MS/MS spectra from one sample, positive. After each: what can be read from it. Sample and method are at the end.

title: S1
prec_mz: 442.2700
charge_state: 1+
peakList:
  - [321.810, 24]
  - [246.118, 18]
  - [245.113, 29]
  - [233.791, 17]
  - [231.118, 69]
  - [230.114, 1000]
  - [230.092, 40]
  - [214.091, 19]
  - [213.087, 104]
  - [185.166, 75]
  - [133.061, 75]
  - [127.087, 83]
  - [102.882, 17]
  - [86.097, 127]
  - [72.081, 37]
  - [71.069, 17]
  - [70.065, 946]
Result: Ion formula probably C25H36N3O4+. The call may need more than this one scan. Eluted at 0.7 min.
Assigned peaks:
230.114 = C9H16N3O4+
213.087 = C9H13N2O4+
185.166 = C10H21N2O+
133.061 = C4H9N2O3+
127.087 = C6H11N2O+
86.097 = C5H12N+
70.065 = C4H8N+

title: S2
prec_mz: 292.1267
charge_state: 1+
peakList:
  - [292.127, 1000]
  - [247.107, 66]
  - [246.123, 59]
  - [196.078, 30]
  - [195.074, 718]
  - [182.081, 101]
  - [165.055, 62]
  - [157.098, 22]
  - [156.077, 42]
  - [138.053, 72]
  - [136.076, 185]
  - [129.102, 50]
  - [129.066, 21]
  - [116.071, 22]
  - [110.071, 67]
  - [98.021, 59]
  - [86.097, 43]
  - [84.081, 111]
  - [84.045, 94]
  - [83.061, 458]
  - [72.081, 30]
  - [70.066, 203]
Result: Ion C12H19N3NaO4+, likely [M+Na]+ of C12H19N3O4; structure open. Likely class: Carboxylic acids and derivatives. Eluted at 0.4 min.
Ranked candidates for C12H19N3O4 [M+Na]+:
Pro-Gly-Pro, O=C(NCC(=O)N1CCCC1C(=O)O)C1CCCN1: 0.43
Pro-Pro-Gly, O=C(O)CNC(=O)C1CCCN1C(=O)C1CCCN1: 0.18
Gly-Pro-Pro, NCC(=O)N1CCCC1C(=O)N1CCCC1C(=O)O: 0.05
something else: 0.34
Assigned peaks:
292.127 = C12H19N3NaO4+ precursor
195.074 = C7H12N2NaO3+ loss of C5H7NO
182.081 = C9H12NO3+
165.055 = C9H9O3+
156.077 = C6H10N3O2+
138.053 = C5H9NNaO2+
136.076 = C8H10NO+
129.102 = C6H13N2O+
110.071 = C5H8N3+
98.021 = C2H5NNaO2+
86.097 = C5H12N+
84.081 = C5H10N+
84.045 = C4H6NO+
83.061 = C4H7N2+
72.081 = C4H10N+
70.066 = C4H8N+

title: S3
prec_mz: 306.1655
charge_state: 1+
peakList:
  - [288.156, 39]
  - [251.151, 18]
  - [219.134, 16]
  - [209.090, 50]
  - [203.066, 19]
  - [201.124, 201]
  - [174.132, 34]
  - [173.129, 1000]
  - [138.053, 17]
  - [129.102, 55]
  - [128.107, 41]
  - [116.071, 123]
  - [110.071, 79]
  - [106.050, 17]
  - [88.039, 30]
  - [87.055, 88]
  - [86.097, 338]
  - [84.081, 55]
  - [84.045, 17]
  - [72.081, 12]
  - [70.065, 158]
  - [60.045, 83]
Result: Ion C12H24N3O6+, likely [M+H]+ of C12H23N3O6; structure open. Eluted at 0.4 min.
Ranked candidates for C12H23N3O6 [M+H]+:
Ser-Leu-Ser, CC(C)CC(NC(=O)C(N)CO)C(=O)NC(CO)C(=O)O: 0.16
Ser-Ile-Ser, CCC(C)C(NC(=O)C(N)CO)C(=O)NC(CO)C(=O)O: 0.04
something else: 0.80
Assigned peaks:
201.124 = C9H17N2O3+
173.129 = C8H17N2O2+
129.102 = C6H13N2O+
128.107 = C7H14NO+
116.071 = C5H10NO2+
110.071 = C5H8N3+
87.055 = C3H7N2O+
86.097 = C5H12N+
84.081 = C5H10N+
70.065 = C4H8N+
60.045 = C2H6NO+

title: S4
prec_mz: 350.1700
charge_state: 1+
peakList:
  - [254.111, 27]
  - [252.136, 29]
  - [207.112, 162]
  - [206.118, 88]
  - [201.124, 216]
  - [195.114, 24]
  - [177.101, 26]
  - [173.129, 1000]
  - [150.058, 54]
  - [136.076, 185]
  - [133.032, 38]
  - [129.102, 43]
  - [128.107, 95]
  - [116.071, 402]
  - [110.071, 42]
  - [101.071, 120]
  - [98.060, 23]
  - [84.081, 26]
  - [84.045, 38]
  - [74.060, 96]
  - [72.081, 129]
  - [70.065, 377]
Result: Small ions: 173.129 C8H17N2O2+, 136.076 C8H10NO+, 128.107 C7H14NO+, 116.071 C5H10NO2+, 101.071 C4H9N2O+, 74.060 C3H8NO+, 72.081 C4H10N+, 70.065 C4H8N+. Commonly read as 136.076 (tyrosine immonium), 70.065 (proline immonium), though other structures fit. Eluted at 0.8 min.

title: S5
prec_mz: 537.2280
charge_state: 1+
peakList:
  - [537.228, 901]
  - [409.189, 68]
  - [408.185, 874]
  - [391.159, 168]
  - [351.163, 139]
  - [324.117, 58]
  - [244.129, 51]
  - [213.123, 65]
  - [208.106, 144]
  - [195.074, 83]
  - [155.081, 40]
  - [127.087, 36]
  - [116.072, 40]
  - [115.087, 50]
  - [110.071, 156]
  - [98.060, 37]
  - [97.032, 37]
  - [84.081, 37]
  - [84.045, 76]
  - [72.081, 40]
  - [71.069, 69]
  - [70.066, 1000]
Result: Ion formula probably C21H34N6NaO9+. Another ion of the same compound would help confirm this. Eluted at 0.6 min.
Assigned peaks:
537.228 = C21H34N6NaO9+ precursor
408.185 = C16H27N5NaO6+
324.117 = C12H19N3NaO6+
244.129 = C10H18N3O4+
213.123 = C10H17N2O3+
208.106 = C8H15N3NaO2+
195.074 = C7H12N2NaO3+
155.081 = C7H11N2O2+
116.072 = C5H10NO2+
115.087 = C5H11N2O+
110.071 = C5H8N3+
84.045 = C4H6NO+
70.066 = C4H8N+

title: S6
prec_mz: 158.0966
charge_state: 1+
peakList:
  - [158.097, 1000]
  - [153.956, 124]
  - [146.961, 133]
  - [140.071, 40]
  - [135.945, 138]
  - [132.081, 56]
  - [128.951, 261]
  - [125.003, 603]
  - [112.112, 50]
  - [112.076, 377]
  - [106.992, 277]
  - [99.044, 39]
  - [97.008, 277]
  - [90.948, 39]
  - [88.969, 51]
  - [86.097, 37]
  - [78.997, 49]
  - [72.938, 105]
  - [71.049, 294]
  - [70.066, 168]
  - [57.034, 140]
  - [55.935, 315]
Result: Ion formula C11H12N+; adduct and structure open. Another ion of the same compound would help confirm this. Some main peaks are unassigned, so the spectrum may be mixed. Eluted at 0.7 min.

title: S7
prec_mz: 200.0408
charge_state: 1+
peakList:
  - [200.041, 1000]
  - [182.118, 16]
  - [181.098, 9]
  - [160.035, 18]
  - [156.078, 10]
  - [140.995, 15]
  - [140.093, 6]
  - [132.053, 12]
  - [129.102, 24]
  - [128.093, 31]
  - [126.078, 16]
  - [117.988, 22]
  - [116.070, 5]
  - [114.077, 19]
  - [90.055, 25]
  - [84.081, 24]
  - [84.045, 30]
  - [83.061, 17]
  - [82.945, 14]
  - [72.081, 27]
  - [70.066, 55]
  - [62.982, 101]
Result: No annotation. Eluted at 0.3 min.

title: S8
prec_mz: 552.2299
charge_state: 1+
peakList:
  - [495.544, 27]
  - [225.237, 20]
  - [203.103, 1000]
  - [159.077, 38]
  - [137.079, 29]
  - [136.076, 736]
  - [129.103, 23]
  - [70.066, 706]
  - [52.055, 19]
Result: Tentatively CC(NC(=O)C(N)CC(=O)O)C(=O)NC(Cc1ccc(O)cc1)C(=O)N1CCCC1C(=O)NC(CO)C(=O)O or a related isomer (C24H33N5O10, [M+H]+). Eluted at 0.8 min.
Ranked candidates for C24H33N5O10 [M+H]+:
CC(NC(=O)C(N)CC(=O)O)C(=O)NC(Cc1ccc(O)cc1)C(=O)N1CCCC1C(=O)NC(CO)C(=O)O: 0.24
NCC(=O)NC(CCC(=O)O)C(=O)NC(Cc1ccc(O)cc1)C(=O)N1CCCC1C(=O)NC(CO)C(=O)O (in silico): 0.03
something else: 0.73
Assigned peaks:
203.103 = C8H15N2O4+
136.076 = C8H10NO+
70.066 = C4H8N+

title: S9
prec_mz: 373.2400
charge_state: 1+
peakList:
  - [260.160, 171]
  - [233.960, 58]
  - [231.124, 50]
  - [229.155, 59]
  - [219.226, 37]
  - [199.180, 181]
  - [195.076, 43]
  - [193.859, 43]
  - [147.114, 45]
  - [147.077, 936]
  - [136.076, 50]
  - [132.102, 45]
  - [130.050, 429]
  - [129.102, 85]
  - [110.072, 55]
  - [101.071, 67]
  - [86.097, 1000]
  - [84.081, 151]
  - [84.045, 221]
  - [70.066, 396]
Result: Small ions: 147.077 C5H11N2O3+, 136.076 C8H10NO+, 130.050 C5H8NO3+, 129.102 C6H13N2O+, 110.072 C5H8N3+, 101.071 C4H9N2O+, 86.097 C5H12N+, 84.081 C5H10N+, 84.045 C4H6NO+, 70.066 C4H8N+. Commonly read as 86.097 (leucine or isoleucine immonium), 84.081 (lysine or pipecolate immonium), 84.045 (glutamate or glutamine fragment), though other structures fit. Eluted at 0.9 min.

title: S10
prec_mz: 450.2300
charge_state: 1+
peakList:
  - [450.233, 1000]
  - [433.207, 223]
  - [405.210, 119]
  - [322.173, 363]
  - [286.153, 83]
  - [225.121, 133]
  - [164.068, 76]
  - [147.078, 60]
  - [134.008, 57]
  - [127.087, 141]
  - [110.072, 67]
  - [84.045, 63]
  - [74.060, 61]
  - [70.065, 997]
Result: Small ions: 127.087 C6H11N2O+, 84.045 C4H6NO+, 74.060 C3H8NO+, 70.065 C4H8N+. Commonly read as 70.065 (proline immonium), though other structures fit. Eluted at 0.9 min.

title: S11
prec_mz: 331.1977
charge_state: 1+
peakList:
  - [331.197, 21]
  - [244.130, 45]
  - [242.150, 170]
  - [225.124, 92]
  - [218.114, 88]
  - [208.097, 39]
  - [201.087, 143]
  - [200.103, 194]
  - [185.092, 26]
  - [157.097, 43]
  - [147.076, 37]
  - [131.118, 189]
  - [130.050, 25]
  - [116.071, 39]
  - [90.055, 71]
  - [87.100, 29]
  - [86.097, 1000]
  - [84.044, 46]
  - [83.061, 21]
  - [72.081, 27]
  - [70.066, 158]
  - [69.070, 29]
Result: Tentatively Leu-Gln-Ala, CC(C)CC(N)C(=O)NC(CCC(N)=O)C(=O)NC(C)C(=O)O or a related isomer (C14H26N4O5, [M+H]+). Eluted at 0.5 min.
Assigned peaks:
331.197 = C14H27N4O5+ precursor
244.130 = C10H18N3O4+ loss of C4H9NO
242.150 = C11H20N3O3+ loss of C3H7NO2
225.124 = C11H17N2O3+
218.114 = C8H16N3O4+
201.087 = C8H13N2O4+
200.103 = C8H14N3O3+
157.097 = C7H13N2O2+
131.118 = C6H15N2O+
90.055 = C3H8NO2+
86.097 = C5H12N+
84.044 = C4H6NO+
70.066 = C4H8N+

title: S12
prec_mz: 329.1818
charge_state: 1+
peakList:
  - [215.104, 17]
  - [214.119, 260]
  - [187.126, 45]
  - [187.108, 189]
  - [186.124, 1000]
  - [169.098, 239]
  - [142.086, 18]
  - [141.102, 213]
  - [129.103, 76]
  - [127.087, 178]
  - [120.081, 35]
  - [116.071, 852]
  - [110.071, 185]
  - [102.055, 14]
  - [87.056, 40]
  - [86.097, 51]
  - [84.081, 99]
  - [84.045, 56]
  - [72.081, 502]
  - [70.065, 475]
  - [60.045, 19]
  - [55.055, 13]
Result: Tentatively Asn-Val-Pro, CC(C)C(NC(=O)C(N)CC(N)=O)C(=O)N1CCCC1C(=O)O or a related isomer (C14H24N4O5, [M+H]+). Likely class: Carboxylic acids and derivatives. Eluted at 0.6 min.
Ranked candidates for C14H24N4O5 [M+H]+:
Asn-Val-Pro, CC(C)C(NC(=O)C(N)CC(N)=O)C(=O)N1CCCC1C(=O)O: 0.60
something else: 0.40
Assigned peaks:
214.119 = C9H16N3O3+
187.108 = C8H15N2O3+
186.124 = C8H16N3O2+
169.098 = C8H13N2O2+
141.102 = C7H13N2O+
129.103 = C6H13N2O+
127.087 = C6H11N2O+
116.071 = C5H10NO2+
110.071 = C5H8N3+
86.097 = C5H12N+
84.081 = C5H10N+
84.045 = C4H6NO+
72.081 = C4H10N+
70.065 = C4H8N+

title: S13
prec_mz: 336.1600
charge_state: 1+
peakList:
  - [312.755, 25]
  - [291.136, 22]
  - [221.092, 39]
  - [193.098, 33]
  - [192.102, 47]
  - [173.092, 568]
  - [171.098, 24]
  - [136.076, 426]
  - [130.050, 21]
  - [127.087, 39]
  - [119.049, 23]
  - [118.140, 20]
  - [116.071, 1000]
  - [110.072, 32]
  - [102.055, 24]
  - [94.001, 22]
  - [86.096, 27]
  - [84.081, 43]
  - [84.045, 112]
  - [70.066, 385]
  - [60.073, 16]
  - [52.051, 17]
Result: Small ions: 173.092 C7H13N2O3+, 136.076 C8H10NO+, 116.071 C5H10NO2+, 84.045 C4H6NO+, 70.066 C4H8N+. Commonly read as 136.076 (tyrosine immonium), 70.066 (proline immonium), though other structures fit. Eluted at 0.8 min.

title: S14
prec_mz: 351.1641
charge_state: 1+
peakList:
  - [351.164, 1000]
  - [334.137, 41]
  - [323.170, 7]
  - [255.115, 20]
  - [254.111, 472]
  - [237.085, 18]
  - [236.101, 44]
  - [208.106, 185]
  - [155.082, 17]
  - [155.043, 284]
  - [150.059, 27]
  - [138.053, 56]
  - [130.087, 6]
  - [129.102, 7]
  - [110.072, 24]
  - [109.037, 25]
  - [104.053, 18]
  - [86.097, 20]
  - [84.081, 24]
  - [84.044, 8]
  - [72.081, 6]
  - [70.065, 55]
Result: Tentatively Asn-Val-Pro, CC(C)C(NC(=O)C(N)CC(N)=O)C(=O)N1CCCC1C(=O)O or a related isomer (C14H24N4O5, [M+Na]+). Likely class: Carboxylic acids and derivatives. Another ion of the same compound would help confirm this. Eluted at 0.5 min.
Assigned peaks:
351.164 = C14H24N4NaO5+ precursor
334.137 = C14H21N3NaO5+ loss of NH3
254.111 = C9H17N3NaO4+ loss of C5H7NO
236.101 = C9H15N3NaO3+
208.106 = C8H15N3NaO2+
155.043 = C4H8N2NaO3+
138.053 = C5H9NNaO2+
110.072 = C5H8N3+
109.037 = C3H6N2NaO+
86.097 = C5H12N+
84.081 = C5H10N+
70.065 = C4H8N+

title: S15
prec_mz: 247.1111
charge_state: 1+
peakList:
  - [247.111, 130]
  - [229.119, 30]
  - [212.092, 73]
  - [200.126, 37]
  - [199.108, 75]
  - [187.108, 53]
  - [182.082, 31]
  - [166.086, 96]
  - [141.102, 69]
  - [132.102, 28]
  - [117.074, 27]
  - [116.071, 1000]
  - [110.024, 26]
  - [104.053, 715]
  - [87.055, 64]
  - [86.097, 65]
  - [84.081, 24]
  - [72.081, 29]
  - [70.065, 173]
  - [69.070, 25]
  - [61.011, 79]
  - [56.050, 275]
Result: Likely Methionylproline, CSCCC(N)C(=O)N1CCCC1C(=O)O or a close isomer (C10H18N2O3S, [M+H]+). Likely class: Carboxylic acids and derivatives. Eluted at 0.5 min.
Ranked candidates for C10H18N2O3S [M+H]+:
Methionylproline, CSCCC(N)C(=O)N1CCCC1C(=O)O: 0.71
something else: 0.29
Assigned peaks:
247.111 = C10H19N2O3S+ precursor
199.108 = C9H15N2O3+ loss of CH4S
187.108 = C8H15N2O3+ loss of C2H4S
166.086 = C9H12NO2+ loss of CH7NOS
141.102 = C7H13N2O+
116.071 = C5H10NO2+
104.053 = C4H10NS+
87.055 = C3H7N2O+
86.097 = C5H12N+
70.065 = C4H8N+
61.011 = C2H5S+
56.050 = C3H6N+

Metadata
Organism: Homo sapiens
Acquired on: Q Exactive
Run details: material: saliva; extract: 80% methanol; time: waking
Title: SEED - Saliva Dataset
Keywords: saliva, human, SEED
Accession: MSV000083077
